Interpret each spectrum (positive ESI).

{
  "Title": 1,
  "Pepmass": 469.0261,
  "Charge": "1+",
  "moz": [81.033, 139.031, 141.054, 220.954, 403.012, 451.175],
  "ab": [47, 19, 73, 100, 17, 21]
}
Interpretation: Small ions: 141.054 C7H9O3+, 81.033 C5H5O+. Observed at 331 s.

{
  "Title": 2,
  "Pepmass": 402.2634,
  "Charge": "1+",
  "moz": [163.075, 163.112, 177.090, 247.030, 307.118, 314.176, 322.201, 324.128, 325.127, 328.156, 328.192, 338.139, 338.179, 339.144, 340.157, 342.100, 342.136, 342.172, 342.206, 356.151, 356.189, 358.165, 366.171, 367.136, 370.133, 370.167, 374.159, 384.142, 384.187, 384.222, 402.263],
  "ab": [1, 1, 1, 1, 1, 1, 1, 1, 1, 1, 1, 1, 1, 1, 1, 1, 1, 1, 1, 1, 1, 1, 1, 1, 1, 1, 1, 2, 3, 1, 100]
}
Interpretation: Ion formula probably C24H36NO4+. This scan alone may not settle the call. Observed at 332 s.

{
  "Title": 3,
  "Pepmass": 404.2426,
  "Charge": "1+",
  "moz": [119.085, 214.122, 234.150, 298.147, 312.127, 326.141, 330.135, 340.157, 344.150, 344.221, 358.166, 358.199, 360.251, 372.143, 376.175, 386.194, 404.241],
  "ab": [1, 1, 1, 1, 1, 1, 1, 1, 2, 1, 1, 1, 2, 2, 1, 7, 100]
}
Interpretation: Precursor loses CO2 to 360.251, C2H6O to 358.199. Small ions: 119.085 C9H11+. Observed at 333 s.

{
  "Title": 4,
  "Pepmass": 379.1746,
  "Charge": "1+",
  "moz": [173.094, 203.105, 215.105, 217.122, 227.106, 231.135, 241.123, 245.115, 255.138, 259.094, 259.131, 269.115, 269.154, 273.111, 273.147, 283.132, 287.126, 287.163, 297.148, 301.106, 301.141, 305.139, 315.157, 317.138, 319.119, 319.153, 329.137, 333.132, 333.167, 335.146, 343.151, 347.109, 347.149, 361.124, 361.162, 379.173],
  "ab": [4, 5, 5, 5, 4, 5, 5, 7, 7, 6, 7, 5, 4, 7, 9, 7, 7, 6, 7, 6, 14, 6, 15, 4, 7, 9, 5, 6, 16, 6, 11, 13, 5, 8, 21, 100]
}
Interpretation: C20H27O7+; most likely C20H26O7 as [M+H]+. No structure assigned. Observed at 334 s.

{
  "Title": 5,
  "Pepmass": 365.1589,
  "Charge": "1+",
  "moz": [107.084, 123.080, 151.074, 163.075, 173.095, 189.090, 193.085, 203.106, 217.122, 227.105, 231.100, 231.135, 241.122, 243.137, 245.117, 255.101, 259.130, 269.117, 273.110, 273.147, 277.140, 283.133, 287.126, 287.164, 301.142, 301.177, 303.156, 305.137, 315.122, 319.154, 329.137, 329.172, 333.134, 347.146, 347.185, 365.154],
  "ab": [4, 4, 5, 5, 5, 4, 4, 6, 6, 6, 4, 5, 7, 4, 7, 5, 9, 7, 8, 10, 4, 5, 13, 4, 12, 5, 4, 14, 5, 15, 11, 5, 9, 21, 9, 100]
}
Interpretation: Precursor loses H2O to 347.146, CH2O2 to 319.154, C2H4O2 to 305.137, CH2O2 + H2O to 301.142. Small ions: 123.080 C8H11O+. Observed at 335 s.

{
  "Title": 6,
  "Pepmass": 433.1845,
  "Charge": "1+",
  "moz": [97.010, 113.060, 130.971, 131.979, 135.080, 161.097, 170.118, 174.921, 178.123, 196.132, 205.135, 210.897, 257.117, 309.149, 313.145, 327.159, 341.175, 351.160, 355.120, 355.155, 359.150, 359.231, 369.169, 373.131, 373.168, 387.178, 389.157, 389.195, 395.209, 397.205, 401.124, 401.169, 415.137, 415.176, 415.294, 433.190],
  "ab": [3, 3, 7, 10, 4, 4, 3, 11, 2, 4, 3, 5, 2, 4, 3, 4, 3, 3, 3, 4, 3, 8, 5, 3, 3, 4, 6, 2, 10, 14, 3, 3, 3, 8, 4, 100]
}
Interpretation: Precursor loses CH2O2 to 387.178. Small ions: 135.080 C9H11O+, 113.060 C6H9O2+. Observed at 335 s.

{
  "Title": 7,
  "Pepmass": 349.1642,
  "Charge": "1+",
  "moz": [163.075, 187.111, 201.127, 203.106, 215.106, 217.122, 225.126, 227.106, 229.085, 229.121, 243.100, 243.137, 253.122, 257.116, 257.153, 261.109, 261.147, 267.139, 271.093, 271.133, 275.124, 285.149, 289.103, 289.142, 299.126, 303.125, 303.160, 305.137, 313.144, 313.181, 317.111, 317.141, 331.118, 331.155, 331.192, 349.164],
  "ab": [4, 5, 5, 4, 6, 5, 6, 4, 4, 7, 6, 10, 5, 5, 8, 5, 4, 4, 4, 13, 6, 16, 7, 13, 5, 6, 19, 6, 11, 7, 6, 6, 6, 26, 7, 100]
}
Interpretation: Ion formula C19H25O6+; adduct and structure open. This scan alone may not settle the call. Observed at 338 s.

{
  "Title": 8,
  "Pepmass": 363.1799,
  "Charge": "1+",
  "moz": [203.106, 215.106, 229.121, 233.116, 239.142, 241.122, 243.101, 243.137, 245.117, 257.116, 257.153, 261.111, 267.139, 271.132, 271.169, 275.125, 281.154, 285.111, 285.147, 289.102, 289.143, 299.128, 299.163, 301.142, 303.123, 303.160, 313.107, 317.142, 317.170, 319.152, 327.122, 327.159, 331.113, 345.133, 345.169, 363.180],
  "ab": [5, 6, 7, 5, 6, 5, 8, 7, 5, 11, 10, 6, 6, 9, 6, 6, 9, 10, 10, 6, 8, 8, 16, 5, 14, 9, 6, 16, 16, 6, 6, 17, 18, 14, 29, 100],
  "ion": ["C13H15O2+", "C14H15O2+", "C15H17O2+", "C14H17O3+", "C17H19O+", "C16H17O2+", "C15H15O3+", "C16H19O2+", "C15H17O3+", "C16H17O3+", "C17H21O2+", "C15H17O4+", "", "C17H19O3+ (C3H8O3 lost)", "C18H23O2+ (C2H4O4 lost)", "", "", "C17H17O4+ (C3H10O2 lost)", "C18H21O3+ (C2H6O3 lost)", "", "", "C18H19O4+ (C2H8O2 lost)", "C19H23O3+ (CH2O2 + H2O lost)", "C18H21O4+ (C2H6O2 lost)", "", "", "", "", "", "C18H23O5+ (C2H4O lost)", "", "C20H23O4+ (2 H2O lost)", "", "", "C20H25O5+ (H2O lost)", "precursor"]
}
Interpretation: C20H27O6+; most likely C20H26O6 as [M+H]+. No structure assigned. Observed at 340 s.

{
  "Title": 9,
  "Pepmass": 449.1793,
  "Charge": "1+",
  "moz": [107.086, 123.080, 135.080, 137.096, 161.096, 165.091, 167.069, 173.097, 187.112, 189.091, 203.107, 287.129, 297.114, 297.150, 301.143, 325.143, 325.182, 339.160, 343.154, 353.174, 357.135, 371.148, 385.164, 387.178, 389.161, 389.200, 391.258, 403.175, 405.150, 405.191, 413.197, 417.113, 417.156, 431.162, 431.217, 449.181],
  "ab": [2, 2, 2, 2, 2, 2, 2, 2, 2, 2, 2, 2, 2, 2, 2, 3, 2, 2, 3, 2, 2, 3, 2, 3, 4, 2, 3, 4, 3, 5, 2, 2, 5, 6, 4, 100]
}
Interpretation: Ion formula probably C23H29O9+. This scan alone may not settle the call. Observed at 340 s.

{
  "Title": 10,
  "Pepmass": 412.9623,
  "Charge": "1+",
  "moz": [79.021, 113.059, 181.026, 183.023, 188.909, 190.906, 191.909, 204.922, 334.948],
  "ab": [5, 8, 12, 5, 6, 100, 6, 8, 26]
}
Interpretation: Likely inorganic or metal-containing ion. Observed at 343 s.

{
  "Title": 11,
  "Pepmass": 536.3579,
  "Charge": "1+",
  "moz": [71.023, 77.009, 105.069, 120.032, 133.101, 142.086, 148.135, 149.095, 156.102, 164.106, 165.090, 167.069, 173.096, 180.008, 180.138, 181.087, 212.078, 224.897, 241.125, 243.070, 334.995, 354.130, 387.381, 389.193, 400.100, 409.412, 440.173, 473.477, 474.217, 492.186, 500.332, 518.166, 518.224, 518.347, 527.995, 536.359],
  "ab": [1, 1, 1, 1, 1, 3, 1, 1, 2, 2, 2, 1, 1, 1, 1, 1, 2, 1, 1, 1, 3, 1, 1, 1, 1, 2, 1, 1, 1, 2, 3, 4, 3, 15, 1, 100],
  "ion": ["", "", "C8H9+", "", "C10H13+", "C7H12NO2+", "", "C10H13O+", "C8H14NO2+", "C10H14NO+", "C10H13O2+", "C9H11O3+", "C12H13O+", "", "C11H18NO+", "", "", "", "", "", "", "", "", "", "", "", "", "", "", "", "", "", "", "C30H48NO6+ (H2O lost)", "", "precursor"]
}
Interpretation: C30H50NO7+; most likely C30H49NO7 as [M+H]+. No structure assigned. Observed at 344 s.

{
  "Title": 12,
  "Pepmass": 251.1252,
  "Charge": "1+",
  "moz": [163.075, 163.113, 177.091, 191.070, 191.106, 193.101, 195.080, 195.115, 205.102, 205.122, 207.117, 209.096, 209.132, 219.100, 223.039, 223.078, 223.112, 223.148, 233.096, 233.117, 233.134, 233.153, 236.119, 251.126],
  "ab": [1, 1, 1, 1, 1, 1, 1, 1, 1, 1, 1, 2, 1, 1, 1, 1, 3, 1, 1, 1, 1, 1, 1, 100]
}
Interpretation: C12H20NaO4+; most likely C12H20O4 as [M+Na]+. No structure assigned. Observed at 346 s.

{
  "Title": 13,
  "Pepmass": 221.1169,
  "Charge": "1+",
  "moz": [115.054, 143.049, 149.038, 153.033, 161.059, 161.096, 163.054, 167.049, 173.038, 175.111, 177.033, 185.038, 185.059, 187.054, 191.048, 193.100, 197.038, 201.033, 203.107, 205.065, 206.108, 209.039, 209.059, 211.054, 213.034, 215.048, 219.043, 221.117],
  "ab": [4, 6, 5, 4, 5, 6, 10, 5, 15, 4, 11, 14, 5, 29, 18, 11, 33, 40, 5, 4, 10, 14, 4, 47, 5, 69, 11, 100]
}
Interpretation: Ion formula C13H17O3+; adduct and structure open. This scan alone may not settle the call. Observed at 347 s.

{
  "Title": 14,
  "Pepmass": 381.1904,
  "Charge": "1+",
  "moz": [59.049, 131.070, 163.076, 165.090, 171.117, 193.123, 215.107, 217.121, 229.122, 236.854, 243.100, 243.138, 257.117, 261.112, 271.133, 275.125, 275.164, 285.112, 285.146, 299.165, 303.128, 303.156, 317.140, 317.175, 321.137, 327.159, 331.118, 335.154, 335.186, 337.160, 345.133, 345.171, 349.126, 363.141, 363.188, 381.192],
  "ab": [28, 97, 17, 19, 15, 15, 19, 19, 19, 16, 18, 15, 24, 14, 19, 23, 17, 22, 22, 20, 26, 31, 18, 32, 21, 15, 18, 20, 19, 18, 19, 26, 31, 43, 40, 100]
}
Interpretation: C20H29O7+; most likely C20H28O7 as [M+H]+. No structure assigned. Observed at 347 s.

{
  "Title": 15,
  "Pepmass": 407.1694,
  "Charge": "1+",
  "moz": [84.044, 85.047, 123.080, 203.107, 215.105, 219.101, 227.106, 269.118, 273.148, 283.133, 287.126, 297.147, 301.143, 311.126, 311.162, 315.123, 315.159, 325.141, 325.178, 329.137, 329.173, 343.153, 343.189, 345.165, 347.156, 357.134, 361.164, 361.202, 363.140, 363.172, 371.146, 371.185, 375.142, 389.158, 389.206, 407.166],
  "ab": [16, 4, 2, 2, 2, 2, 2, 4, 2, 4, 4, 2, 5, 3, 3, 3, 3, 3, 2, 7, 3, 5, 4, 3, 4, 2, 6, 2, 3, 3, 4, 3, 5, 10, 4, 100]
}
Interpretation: Precursor loses H2O to 389.158, CH4O to 375.142, CH2O2 to 361.164, CH2O2 + H2O to 343.153. Small ions: 123.080 C8H11O+, 84.044 C4H6NO+. Observed at 349 s.

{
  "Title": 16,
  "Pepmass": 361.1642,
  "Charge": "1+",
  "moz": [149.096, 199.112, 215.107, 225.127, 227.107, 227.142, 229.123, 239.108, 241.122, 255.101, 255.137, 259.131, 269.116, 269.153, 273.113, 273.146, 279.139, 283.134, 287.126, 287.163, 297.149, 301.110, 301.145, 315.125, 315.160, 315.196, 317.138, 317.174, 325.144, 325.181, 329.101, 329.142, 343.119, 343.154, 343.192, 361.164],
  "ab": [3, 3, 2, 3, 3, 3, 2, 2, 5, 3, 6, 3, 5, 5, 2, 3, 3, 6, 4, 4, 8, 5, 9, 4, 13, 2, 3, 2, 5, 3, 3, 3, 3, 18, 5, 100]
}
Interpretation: C20H25O6+; most likely C20H24O6 as [M+H]+. No structure assigned. Observed at 351 s.

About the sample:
Source given for the study: environmental samples
Mass spectrometer: LTQ Orbitrap Elite
Material: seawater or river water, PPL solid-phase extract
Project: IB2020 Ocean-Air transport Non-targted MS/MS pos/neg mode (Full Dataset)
